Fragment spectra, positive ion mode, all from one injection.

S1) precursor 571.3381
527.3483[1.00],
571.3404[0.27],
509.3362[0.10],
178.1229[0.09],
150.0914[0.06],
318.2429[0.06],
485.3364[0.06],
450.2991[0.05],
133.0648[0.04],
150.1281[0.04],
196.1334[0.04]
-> Ion C32H47N2O7+, likely [M+H]+ of C32H46N2O7; structure open. Observed at 407 s.
Fragment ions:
- 133.0648 = C9H9O+
- 150.0914 = C9H12NO+
- 150.1281 = C10H16N+
- 178.1229 = C11H16NO+
- 196.1334 = C11H18NO2+
- 318.2429 = C20H32NO2+
- 450.2991 = C29H40NO3+
- 485.3364 = C29H45N2O4+
- 509.3362 = C31H45N2O4+
- 527.3483 = C31H47N2O5+
- 571.3404 = C32H47N2O7+ precursor

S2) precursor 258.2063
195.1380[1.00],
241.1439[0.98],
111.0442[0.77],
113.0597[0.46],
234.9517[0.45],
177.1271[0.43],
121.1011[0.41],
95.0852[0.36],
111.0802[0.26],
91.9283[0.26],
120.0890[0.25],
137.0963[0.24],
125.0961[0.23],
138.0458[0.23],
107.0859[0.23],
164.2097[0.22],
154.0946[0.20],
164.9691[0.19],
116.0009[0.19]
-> Best ion formula, uncertain: C14H28NO3+. Observed at 409 s.
Fragment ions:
- 95.0852 = C7H11+
- 107.0859 = C8H11+
- 111.0442 = C6H7O2+
- 111.0802 = C7H11O+
- 113.0597 = C6H9O2+
- 121.1011 = C9H13+
- 125.0961 = C8H13O+
- 137.0963 = C9H13O+
- 177.1271 = C12H17O+
- 195.1380 = C12H19O2+

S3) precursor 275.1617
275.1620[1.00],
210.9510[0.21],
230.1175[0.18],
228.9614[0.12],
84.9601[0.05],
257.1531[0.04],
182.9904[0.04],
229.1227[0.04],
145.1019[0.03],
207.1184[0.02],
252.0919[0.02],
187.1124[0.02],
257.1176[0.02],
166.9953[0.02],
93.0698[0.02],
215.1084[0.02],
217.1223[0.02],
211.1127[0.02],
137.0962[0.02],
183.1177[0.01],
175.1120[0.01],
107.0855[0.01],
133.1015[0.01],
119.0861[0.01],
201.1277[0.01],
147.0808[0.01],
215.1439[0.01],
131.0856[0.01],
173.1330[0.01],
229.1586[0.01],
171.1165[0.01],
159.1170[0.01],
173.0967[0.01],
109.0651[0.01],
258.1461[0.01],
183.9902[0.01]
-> Best ion formula, uncertain: C15H24NaO3+. This scan alone may not settle the call. Observed at 410 s.

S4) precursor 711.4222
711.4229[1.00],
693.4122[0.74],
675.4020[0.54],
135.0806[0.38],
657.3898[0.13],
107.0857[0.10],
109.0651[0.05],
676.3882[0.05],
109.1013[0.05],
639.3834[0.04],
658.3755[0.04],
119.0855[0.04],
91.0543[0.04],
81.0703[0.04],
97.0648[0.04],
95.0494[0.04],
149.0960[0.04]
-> Best ion formula, uncertain: C40H59N2O9+. Observed at 411 s.
Fragment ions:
- 81.0703 = C6H9+
- 91.0543 = C7H7+
- 95.0494 = C6H7O+
- 97.0648 = C6H9O+
- 107.0857 = C8H11+
- 109.0651 = C7H9O+
- 109.1013 = C8H13+
- 119.0855 = C9H11+
- 135.0806 = C9H11O+
- 149.0960 = C10H13O+
- 657.3898 = C40H53N2O6+
- 658.3755 = C40H52NO7+
- 675.4020 = C40H55N2O7+
- 676.3882 = C40H54NO8+
- 693.4122 = C40H57N2O8+
- 711.4229 = C40H59N2O9+ precursor

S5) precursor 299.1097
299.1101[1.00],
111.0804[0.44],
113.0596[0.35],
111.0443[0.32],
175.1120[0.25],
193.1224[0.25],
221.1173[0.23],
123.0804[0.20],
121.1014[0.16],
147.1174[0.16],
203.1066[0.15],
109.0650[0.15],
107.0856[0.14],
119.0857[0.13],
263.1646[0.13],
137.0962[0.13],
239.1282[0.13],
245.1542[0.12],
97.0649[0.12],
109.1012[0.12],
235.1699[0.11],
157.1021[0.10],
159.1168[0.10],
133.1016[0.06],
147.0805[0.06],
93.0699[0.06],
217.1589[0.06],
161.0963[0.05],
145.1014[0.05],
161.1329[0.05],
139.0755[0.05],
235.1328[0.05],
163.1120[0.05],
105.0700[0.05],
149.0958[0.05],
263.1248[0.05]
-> Best ion formula, uncertain: C12H20NaO7+. This ion alone may not settle the call. Observed at 412 s.
Fragment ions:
- 93.0699 = C7H9+
- 97.0649 = C6H9O+
- 105.0700 = C8H9+
- 107.0856 = C8H11+
- 109.0650 = C7H9O+
- 109.1012 = C8H13+
- 111.0443 = C6H7O2+
- 111.0804 = C7H11O+
- 113.0596 = C6H9O2+
- 119.0857 = C9H11+
- 121.1014 = C9H13+
- 123.0804 = C8H11O+
- 133.1016 = C10H13+
- 137.0962 = C9H13O+
- 139.0755 = C8H11O2+
- 145.1014 = C11H13+
- 147.0805 = C10H11O+
- 147.1174 = C11H15+
- 149.0958 = C10H13O+
- 157.1021 = C12H13+
- 161.0963 = C11H13O+
- 163.1120 = C11H15O+
- 299.1101 = C12H20NaO7+ precursor

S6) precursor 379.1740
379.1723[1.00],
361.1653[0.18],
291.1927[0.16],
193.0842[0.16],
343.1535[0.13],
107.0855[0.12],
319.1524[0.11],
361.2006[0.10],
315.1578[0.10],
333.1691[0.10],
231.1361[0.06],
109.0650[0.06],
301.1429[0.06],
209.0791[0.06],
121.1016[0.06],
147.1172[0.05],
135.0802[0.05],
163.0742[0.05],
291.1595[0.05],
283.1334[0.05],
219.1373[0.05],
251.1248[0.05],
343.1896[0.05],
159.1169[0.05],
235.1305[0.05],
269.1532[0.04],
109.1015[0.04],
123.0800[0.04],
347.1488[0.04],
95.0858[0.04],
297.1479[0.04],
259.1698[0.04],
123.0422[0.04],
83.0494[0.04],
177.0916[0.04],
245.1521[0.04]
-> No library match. No formula scored well. Mass differences fit 2 H2O to 343.1535, CH2O2 to 333.1691, C2H4O2 to 319.1524, CH2O2 + H2O to 315.1578. Fragments with one fitting formula: 159.1169 C12H15+, 147.1172 C11H15+, 121.1016 C9H13+, 109.1015 C8H13+, 109.0650 C7H9O+, 107.0855 C8H11+, 95.0858 C7H11+, 83.0494 C5H7O+. Observed at 412 s.

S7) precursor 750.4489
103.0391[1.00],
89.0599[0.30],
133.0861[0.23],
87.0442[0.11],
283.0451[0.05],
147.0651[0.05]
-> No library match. Formula candidates: C33H68NO17+ (100% of fragment height). If right, neutral C33H64O17, [M+NH4]+. Assuming C33H68NO17+: fragments: 283.0451 C12H11O8+, 147.0651 C6H11O4+, 133.0861 C6H13O3+, 103.0391 C4H7O3+, 89.0599 C4H9O2+, 87.0442 C4H7O2+. Observed at 413 s.

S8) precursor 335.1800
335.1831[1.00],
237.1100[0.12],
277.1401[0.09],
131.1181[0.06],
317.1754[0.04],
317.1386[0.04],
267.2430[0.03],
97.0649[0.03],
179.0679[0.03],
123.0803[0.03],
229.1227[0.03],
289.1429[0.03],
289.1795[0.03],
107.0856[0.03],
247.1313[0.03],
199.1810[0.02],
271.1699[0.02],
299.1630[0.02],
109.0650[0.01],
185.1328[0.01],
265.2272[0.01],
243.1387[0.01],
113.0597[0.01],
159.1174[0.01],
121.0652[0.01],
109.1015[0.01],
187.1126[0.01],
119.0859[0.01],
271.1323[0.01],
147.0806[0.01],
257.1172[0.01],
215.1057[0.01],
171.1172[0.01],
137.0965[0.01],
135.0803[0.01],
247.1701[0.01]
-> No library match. No formula scored well. Fragments with one fitting formula: 171.1172 C13H15+, 159.1174 C12H15+, 137.0965 C9H13O+, 131.1181 C6H15N2O+, 121.0652 C8H9O+, 119.0859 C9H11+, 113.0597 C6H9O2+, 109.1015 C8H13+, 109.0650 C7H9O+, 107.0856 C8H11+, 97.0649 C6H9O+. Observed at 415 s.

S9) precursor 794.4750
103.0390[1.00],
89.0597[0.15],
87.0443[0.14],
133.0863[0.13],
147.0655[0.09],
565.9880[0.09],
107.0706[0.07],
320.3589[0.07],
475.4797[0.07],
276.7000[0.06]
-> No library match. No formula scored well. Fragments with one fitting formula: 147.0655 C6H11O4+, 133.0863 C6H13O3+, 107.0706 C4H11O3+, 103.0390 C4H7O3+, 89.0597 C4H9O2+, 87.0443 C4H7O2+. Observed at 417 s.

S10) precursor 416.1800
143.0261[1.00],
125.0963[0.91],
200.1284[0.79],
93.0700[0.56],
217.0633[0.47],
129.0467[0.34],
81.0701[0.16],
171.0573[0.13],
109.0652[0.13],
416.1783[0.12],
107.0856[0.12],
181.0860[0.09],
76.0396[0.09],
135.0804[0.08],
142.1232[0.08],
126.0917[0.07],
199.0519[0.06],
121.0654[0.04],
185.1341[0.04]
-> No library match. No formula scored well. Fragments with one fitting formula: 142.1232 C8H16NO+, 135.0804 C9H11O+, 126.0917 C7H12NO+, 125.0963 C8H13O+, 109.0652 C7H9O+, 107.0856 C8H11+, 93.0700 C7H9+, 81.0701 C6H9+, 76.0396 C2H6NO2+. Observed at 417 s.

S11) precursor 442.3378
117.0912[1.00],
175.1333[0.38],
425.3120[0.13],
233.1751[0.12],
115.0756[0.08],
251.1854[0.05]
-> [M+NH4]+ of C21H44O8, probably PPG (7), CC(O)COC(C)COC(C)COC(C)COC(C)COC(C)COC(C)CO. Class: Organooxygen compounds. Observed at 421 s.
Ranked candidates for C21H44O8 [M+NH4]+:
- PPG (7), CC(O)COC(C)COC(C)COC(C)COC(C)COC(C)COC(C)CO 0.76
- CC(O)COCC(C)OCC(C)OCC(C)OCC(C)OCC(C)OCC(C)O 0.04
- not listed 0.20
Fragment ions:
- 115.0756 = C6H11O2+
- 117.0912 = C6H13O2+
- 175.1333 = C9H19O3+
- 233.1751 = C12H25O4+
- 251.1854 = C12H27O5+
- 425.3120 = C21H45O8+

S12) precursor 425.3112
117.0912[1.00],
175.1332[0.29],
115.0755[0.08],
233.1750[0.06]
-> [M+H]+ of C21H44O8; best candidate, uncertain: PPG (7), CC(O)COC(C)COC(C)COC(C)COC(C)COC(C)COC(C)CO. Class: Organooxygen compounds. Observed at 421 s.
Ranked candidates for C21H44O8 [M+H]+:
- PPG (7), CC(O)COC(C)COC(C)COC(C)COC(C)COC(C)COC(C)CO 0.68
- CC(O)COCC(C)OCC(C)OCC(C)OCC(C)OCC(C)OCC(C)O 0.07
- OCCCOCCCOCCCOCCCOCCCOCCCOCCCO 0.06
- not listed 0.19
Fragment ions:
- 115.0755 = C6H11O2+
- 117.0912 = C6H13O2+
- 175.1332 = C9H19O3+
- 233.1750 = C12H25O4+

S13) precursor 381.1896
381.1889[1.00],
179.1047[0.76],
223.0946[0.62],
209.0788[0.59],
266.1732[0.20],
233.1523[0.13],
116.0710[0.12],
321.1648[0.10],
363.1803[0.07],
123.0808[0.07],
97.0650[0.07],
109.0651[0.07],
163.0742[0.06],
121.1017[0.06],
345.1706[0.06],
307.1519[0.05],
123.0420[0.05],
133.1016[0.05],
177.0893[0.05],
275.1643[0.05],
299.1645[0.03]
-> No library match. No formula scored well. Fragments with one fitting formula: 133.1016 C10H13+, 123.0808 C8H11O+, 121.1017 C9H13+, 116.0710 C5H10NO2+, 109.0651 C7H9O+, 97.0650 C6H9O+. Observed at 423 s.

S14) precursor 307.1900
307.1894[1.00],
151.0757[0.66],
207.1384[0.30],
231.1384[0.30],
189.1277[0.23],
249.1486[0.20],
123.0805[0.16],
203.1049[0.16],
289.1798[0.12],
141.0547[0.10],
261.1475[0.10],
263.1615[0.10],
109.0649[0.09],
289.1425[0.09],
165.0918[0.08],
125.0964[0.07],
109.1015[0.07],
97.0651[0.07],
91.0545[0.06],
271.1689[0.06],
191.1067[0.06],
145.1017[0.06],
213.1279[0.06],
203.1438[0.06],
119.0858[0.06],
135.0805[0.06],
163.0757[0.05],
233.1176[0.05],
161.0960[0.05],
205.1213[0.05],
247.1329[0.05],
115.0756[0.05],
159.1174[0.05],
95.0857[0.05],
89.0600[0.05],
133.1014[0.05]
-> Composition C18H27O4+; not identified further. This scan alone may not settle the call. Observed at 424 s.
Fragment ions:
- 91.0545 = C7H7+
- 95.0857 = C7H11+
- 97.0651 = C6H9O+
- 109.0649 = C7H9O+
- 109.1015 = C8H13+
- 115.0756 = C6H11O2+
- 119.0858 = C9H11+
- 123.0805 = C8H11O+
- 125.0964 = C8H13O+
- 133.1014 = C10H13+
- 135.0805 = C9H11O+
- 141.0547 = C7H9O3+
- 145.1017 = C11H13+
- 151.0757 = C9H11O2+
- 159.1174 = C12H15+
- 161.0960 = C11H13O+
- 163.0757 = C10H11O2+
- 165.0918 = C10H13O2+
- 189.1277 = C13H17O+
- 191.1067 = C12H15O2+
- 203.1438 = C14H19O+
- 207.1384 = C13H19O2+
- 213.1279 = C15H17O+
- 231.1384 = C15H19O2+
- 233.1176 = C14H17O3+
- 247.1329 = C15H19O3+
- 249.1486 = C15H21O3+
- 271.1689 = C18H23O2+
- 289.1798 = C18H25O3+
- 307.1894 = C18H27O4+ precursor

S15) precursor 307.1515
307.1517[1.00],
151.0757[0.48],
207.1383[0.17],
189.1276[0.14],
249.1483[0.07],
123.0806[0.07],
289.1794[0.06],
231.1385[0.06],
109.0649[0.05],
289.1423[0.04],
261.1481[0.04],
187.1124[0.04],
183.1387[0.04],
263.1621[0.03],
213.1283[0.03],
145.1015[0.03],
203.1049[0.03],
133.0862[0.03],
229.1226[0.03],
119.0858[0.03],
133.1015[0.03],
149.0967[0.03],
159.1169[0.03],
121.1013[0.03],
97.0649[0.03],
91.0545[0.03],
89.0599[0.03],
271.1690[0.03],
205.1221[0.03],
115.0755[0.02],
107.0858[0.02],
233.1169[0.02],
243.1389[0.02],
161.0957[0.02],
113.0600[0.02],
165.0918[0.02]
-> Best ion formula, uncertain: C15H24NaO5+. Observed at 425 s.
Fragment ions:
- 89.0599 = C4H9O2+
- 91.0545 = C7H7+
- 97.0649 = C6H9O+
- 107.0858 = C8H11+
- 109.0649 = C7H9O+
- 113.0600 = C6H9O2+
- 115.0755 = C6H11O2+
- 119.0858 = C9H11+
- 121.1013 = C9H13+
- 123.0806 = C8H11O+
- 133.0862 = C6H13O3+
- 133.1015 = C10H13+
- 145.1015 = C11H13+
- 149.0967 = C10H13O+
- 151.0757 = C9H11O2+
- 159.1169 = C12H15+
- 161.0957 = C11H13O+
- 165.0918 = C10H13O2+
- 183.1387 = C11H19O2+
- 187.1124 = C13H15O+
- 189.1276 = C13H17O+
- 203.1049 = C11H16NaO2+
- 205.1221 = C13H17O2+
- 207.1383 = C13H19O2+
- 213.1283 = C15H17O+
- 229.1226 = C15H17O2+
- 231.1385 = C15H19O2+
- 233.1169 = C14H17O3+
- 249.1483 = C15H21O3+
- 263.1621 = C14H24NaO3+
- 289.1423 = C15H22NaO4+
- 307.1517 = C15H24NaO5+ precursor

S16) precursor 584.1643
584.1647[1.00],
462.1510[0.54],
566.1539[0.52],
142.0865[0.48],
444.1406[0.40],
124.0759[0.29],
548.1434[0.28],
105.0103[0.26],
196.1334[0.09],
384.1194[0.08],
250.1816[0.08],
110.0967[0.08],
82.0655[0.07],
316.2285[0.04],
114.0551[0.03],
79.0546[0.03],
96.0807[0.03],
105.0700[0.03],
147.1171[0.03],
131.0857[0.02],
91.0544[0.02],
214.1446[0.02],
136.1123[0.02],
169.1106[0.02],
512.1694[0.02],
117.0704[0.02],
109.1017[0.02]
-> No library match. No formula scored well. Mass differences fit H2O to 566.1539, 2 H2O to 548.1434. Fragments with one fitting formula: 147.1171 C11H15+, 142.0865 C7H12NO2+, 124.0759 C7H10NO+, 114.0551 C5H8NO2+, 110.0967 C7H12N+, 105.0700 C8H9+, 96.0807 C6H10N+, 82.0655 C5H8N+, 79.0546 C6H7+. Observed at 427 s.

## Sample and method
Organism or sample type: Pseudo-nitzschia multiseries
Acquired on: Q-Exactive
Sample metadata: material: culture dissolved organic matter; extract: filtered (DOM)
Title: Pseudonitzschia Metabolomes
Accession: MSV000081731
